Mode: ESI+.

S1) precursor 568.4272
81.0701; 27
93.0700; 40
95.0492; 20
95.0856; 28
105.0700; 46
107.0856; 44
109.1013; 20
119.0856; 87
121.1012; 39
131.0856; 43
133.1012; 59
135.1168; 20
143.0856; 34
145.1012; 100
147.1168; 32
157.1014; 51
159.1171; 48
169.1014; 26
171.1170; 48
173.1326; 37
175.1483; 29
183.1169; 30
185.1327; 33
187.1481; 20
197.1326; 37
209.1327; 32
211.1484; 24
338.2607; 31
Low-mass fragments fit 173.1326 C13H17+, 171.1170 C13H15+, 169.1014 C13H13+, 159.1171 C12H15+, 157.1014 C12H13+, 147.1168 C11H15+, 145.1012 C11H13+, 143.0856 C11H11+, 135.1168 C10H15+, 133.1012 C10H13+, 131.0856 C10H11+, 121.1012 C9H13+, 119.0856 C9H11+, 109.1013 C8H13+, 107.0856 C8H11+, 105.0700 C8H9+, 95.0856 C7H11+, 93.0700 C7H9+, 81.0701 C6H9+. No confident formula. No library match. Retention time: 6.0 min.

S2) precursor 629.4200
81.0700; 9 C6H9+
91.9145; 8
95.0854; 9 C7H11+
108.9914; 6
133.1015; 7 C10H13+
145.1008; 9 C11H13+
149.1332; 6 C11H17+
189.1274; 10 C13H17O+
213.1653; 7 C16H21+
215.1798; 45 C16H23+
227.1426; 6 C16H19O+
255.2107; 8 C19H27+
257.1887; 10 C18H25O+
285.1832; 7 C19H25O2+
301.2165; 9 C20H29O2+
413.2743; 6
515.3876; 10 C36H51O2+
523.6252; 6
525.3649; 7
543.3834; 100 C37H51O3+ (C4H6O2 lost)
601.4269; 9 C40H57O4+ (CO lost)
611.4070; 49 C41H55O4+ (H2O lost)
629.4197; 71 precursor
Ion C41H57O5+, likely [M+H]+ of C41H56O5; structure open. Confidence 0.73. Retention time: 6.4 min.
Candidates for C41H56O5 [M+H]+, with the chance of each: 11% CC1(C)CCCC2(C)C3CC(=O)C45CC(CC6CC7=C(C8CC9C(C)(C=O)CCCC9(C)CC8CC7=O)C4O6)OC=C5C3CCC12 (in silico); 4% CC1(C)CCCC2(C)CC3CC(=O)C4=C(C3CC12)C1OC(C4)CC2CC13C(=O)CC1C(CCC4C(C)(C)CCC(=O)C14C)C3=CO2 (in silico); 85% something else

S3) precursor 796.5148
81.0702; 15 C6H9+
89.0599; 44
93.0701; 7 C7H9+
107.0857; 15 C8H11+
111.0805; 14 C7H11O+
115.0756; 5 C6H11O2+
117.0911; 13 C6H13O2+
121.1012; 13 C9H13+
125.0960; 43 C8H13O+
128.1187; 3
135.1168; 4 C10H15+
139.1118; 12 C9H15O+
143.0705; 20 C7H11O3+
147.1016; 13 C7H15O3+
153.1279; 4 C10H17O+
167.1073; 38 C10H15O2+
181.1225; 100 C11H17O2+
185.1178; 24 C10H17O3+
195.1382; 4 C12H19O2+
199.1329; 84 C11H19O3+
205.1449; 7 C10H21O4+
210.7654; 3
383.2423; 4
397.2602; 4
796.5200; 27 precursor
Likely Trinactin, CCC1CC2CCC(O2)C(C)C(=O)OC(CC)CC2CCC(O2)C(C)C(=O)OC(CC)CC2CCC(O2)C(C)C(=O)OC(C)CC2CCC(O2)C(C)C(=O)O1 (C43H70O12, [M+NH4]+). Likely class: Macrolides and analogues. Confidence 0.78. Retention time: 6.1 min.
Candidates for C43H70O12 [M+NH4]+, with the chance of each: 78% Trinactin, CCC1CC2CCC(O2)C(C)C(=O)OC(CC)CC2CCC(O2)C(C)C(=O)OC(CC)CC2CCC(O2)C(C)C(=O)OC(C)CC2CCC(O2)C(C)C(=O)O1; 12% CCC1CC2CCC(O2)C(C)C(=O)OC(C)CC2CCC(O2)C(C)C(=O)OC(C(C)C)CC2CCC(O2)C(C)C(=O)OC(C)CC2CCC(O2)C(C)C(=O)O1; 10% something else

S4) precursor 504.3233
94.0990; 2
208.0515; 2
230.7843; 2
242.7808; 2
263.0471; 24 C13H12O4P+
303.8640; 2
319.1098; 42 C17H20O4P+
337.1838; 2
347.0800; 2
375.1238; 3
375.1721; 100 C21H28O4P+
431.2348; 54 C25H36O4P+ (C4H11N lost)
439.1340; 2
487.2983; 22 C29H44O4P+ (NH3 lost)
Tentatively CC(C)(C)c1cc2c(c(C(C)(C)C)c1)OP(=O)(O)Oc1c(cc(C(C)(C)C)cc1C(C)(C)C)C2 (C29H43O4P, [M+NH4]+). Confidence 0.63. Retention time: 5.9 min.
Candidates for C29H43O4P [M+NH4]+, with the chance of each: 63% CC(C)(C)c1cc2c(c(C(C)(C)C)c1)OP(=O)(O)Oc1c(cc(C(C)(C)C)cc1C(C)(C)C)C2; 37% something else

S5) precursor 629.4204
81.0700; 19 C6H9+
95.0855; 50 C7H11+
107.0854; 21 C8H11+
109.1014; 24 C8H13+
121.1012; 33 C9H13+
133.1011; 25 C10H13+
135.1171; 25 C10H15+
147.1168; 48 C11H15+
149.1324; 53 C11H17+
161.1325; 28 C12H17+
163.1117; 38 C11H15O+
173.1325; 32 C13H17+
189.1274; 25 C13H17O+
191.1067; 69 C12H15O2+
193.1222; 20 C12H17O2+
213.1277; 27 C15H17O+
229.1951; 76 C17H25+
243.1744; 31 C17H23O+
257.1536; 42 C17H21O2+
257.1882; 20
275.2003; 26 C18H27O2+
299.1641; 27 C19H23O3+
299.2006; 74 C20H27O2+
341.2116; 29 C22H29O3+
355.2265; 21 C23H31O3+
583.4144; 95 C40H55O3+ (CH2O2 lost)
585.4284; 26 C40H57O3+ (CO2 lost)
629.4210; 100 precursor
Tentative composition C41H57O5+. Confidence 0.76. Retention time: 6.0 min.

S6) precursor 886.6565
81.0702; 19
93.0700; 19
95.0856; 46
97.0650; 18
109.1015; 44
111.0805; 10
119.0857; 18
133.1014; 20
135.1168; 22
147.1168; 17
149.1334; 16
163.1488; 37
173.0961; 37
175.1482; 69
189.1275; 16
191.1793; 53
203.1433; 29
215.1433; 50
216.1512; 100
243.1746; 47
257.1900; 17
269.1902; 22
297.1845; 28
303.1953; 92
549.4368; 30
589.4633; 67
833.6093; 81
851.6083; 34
Low-mass fragments fit 163.1488 C12H19+, 149.1334 C11H17+, 147.1168 C11H15+, 135.1168 C10H15+, 133.1014 C10H13+, 119.0857 C9H11+, 109.1015 C8H13+, 95.0856 C7H11+, 93.0700 C7H9+, 81.0702 C6H9+. No confident formula. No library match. Retention time: 6.4 min.

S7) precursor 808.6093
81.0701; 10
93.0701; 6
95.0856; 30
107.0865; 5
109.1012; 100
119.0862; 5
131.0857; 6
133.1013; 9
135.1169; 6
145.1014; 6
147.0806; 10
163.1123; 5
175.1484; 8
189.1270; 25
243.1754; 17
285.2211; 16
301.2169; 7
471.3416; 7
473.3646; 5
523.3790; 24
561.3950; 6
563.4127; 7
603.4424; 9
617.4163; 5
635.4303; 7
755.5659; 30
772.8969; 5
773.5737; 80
Neutral losses: H2O + NH3 to 773.5737. Low-mass fragments fit 145.1014 C11H13+, 135.1169 C10H15+, 133.1013 C10H13+, 131.0857 C10H11+, 119.0862 C9H11+, 109.1012 C8H13+, 95.0856 C7H11+, 93.0701 C7H9+, 81.0701 C6H9+. No confident formula. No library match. Retention time: 5.9 min.

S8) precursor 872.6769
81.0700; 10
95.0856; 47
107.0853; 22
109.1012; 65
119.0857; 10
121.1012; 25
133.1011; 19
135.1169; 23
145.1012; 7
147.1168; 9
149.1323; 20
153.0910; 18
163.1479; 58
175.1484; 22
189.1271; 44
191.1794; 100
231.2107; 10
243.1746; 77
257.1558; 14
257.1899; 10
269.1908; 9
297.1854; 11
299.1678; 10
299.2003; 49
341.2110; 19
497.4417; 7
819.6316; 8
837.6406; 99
Neutral losses: H2O + NH3 to 837.6406. Low-mass fragments fit 163.1479 C12H19+, 149.1323 C11H17+, 147.1168 C11H15+, 145.1012 C11H13+, 135.1169 C10H15+, 133.1011 C10H13+, 121.1012 C9H13+, 119.0857 C9H11+, 109.1012 C8H13+, 107.0853 C8H11+, 95.0856 C7H11+, 81.0700 C6H9+. No confident formula. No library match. Retention time: 6.6 min.

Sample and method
Listed for the study as a whole: Pseudomonas, Bacillus, Melon
Instrument: Q Exactive
Sample metadata: treatment: Pseudomonas 1606 and 3610 together; material: soil
Dataset: bacterized plants
MassIVE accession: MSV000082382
